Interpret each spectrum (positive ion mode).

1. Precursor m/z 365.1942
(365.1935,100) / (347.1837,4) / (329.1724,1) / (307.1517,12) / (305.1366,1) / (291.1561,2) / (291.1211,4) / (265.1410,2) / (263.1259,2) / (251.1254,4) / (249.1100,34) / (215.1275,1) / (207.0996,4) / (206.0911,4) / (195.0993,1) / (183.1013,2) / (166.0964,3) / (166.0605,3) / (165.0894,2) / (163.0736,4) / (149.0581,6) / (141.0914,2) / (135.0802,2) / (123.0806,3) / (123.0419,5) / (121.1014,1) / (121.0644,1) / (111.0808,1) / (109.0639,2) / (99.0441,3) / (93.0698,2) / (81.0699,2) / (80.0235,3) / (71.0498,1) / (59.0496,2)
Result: Best ion formula, uncertain: C18H30NaO6+. A better scan would help confirm this. tR 3.3 min.

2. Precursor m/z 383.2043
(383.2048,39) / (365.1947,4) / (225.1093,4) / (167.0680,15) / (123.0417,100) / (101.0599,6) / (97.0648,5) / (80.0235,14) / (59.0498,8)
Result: Best ion formula, uncertain: C18H32NaO7+. A better scan would help confirm this. tR 3.4 min.
Chance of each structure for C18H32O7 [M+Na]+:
- 0.21 Tributyl citrate, CCCCOC(=O)CC(O)(CC(=O)OCCCC)C(=O)OCCCC
- 0.79 none of these

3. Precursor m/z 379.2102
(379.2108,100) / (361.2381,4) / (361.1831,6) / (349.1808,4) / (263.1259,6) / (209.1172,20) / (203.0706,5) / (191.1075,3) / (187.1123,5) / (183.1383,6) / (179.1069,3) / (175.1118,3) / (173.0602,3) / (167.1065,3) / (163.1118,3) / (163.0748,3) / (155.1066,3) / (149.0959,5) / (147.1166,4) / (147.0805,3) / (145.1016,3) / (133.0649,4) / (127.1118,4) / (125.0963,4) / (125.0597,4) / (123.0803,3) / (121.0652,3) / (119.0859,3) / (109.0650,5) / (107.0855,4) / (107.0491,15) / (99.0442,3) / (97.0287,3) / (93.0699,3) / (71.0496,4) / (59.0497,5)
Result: Low-mass fragments fit 149.0959 C10H13O+, 127.1118 C8H15O+, 109.0650 C7H9O+, 107.0491 C7H7O+, 59.0497 C3H7O+. tR 3.4 min.

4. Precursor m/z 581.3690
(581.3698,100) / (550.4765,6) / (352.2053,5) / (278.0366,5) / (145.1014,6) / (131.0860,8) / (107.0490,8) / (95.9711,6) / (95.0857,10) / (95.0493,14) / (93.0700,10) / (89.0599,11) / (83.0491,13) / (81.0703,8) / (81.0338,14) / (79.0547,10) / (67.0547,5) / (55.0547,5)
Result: Best ion formula, uncertain: C32H53O9+. A better scan would help confirm this. tR 3.4 min.

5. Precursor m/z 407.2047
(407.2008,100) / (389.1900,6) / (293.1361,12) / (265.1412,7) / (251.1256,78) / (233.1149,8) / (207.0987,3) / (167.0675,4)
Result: Ranked ion formulas (unconfirmed): C20H32NaO7+, score 0.11. tR 3.4 min.

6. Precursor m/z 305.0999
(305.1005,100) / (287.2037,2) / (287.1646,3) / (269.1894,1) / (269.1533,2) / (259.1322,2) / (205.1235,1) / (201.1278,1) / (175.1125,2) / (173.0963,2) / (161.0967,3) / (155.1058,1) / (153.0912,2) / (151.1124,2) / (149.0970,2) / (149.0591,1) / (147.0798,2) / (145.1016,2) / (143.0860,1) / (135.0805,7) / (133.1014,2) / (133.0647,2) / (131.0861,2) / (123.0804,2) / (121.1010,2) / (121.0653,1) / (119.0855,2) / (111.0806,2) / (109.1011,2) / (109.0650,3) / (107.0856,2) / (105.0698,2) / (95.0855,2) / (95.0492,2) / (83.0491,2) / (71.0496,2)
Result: Ranked ion formulas (unconfirmed): C11H22KO7+, score 0.11. Low-mass fragments fit 135.0805 C9H11O+, 133.1014 C10H13+, 123.0804 C8H11O+, 109.0650 C7H9O+, 105.0698 C8H9+. tR 3.5 min.

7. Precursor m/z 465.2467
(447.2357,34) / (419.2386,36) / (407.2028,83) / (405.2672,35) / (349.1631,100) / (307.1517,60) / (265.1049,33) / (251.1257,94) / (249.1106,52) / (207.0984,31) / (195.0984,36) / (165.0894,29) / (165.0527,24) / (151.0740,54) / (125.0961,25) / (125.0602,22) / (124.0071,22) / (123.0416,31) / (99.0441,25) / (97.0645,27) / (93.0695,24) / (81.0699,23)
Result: Best ion formula, uncertain: C23H38NaO8+. tR 3.5 min.

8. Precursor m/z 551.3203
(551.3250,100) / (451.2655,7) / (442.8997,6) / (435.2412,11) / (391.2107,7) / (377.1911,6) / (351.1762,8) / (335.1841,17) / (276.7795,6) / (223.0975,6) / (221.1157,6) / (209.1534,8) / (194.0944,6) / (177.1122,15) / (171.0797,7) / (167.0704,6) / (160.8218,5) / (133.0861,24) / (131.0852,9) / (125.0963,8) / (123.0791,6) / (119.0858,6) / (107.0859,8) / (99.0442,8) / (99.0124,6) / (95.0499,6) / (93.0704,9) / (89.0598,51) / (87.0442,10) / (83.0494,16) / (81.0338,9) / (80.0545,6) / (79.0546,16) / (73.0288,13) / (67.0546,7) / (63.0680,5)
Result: Low-mass fragments fit 133.0861 C6H13O3+, 89.0598 C4H9O2+, 83.0494 C5H7O+, 79.0546 C6H7+, 73.0288 C3H5O2+. tR 3.5 min.

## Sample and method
Sample origin: Homo sapiens
Acquired on: Q Exactive
Sample metadata: time: day 12; material: saliva swab; extract: methanol-water (4:1); method: C18 reverse phase, positive ESI, Q Exactive; clinical group: Staphylococcus aureus device infection; treatment: bacteriophage therapy with antibiotics
Project: Bacteriophage
Keywords: Bacteriophage, Bacteria, Infection, Swabs, Human, metabolomics
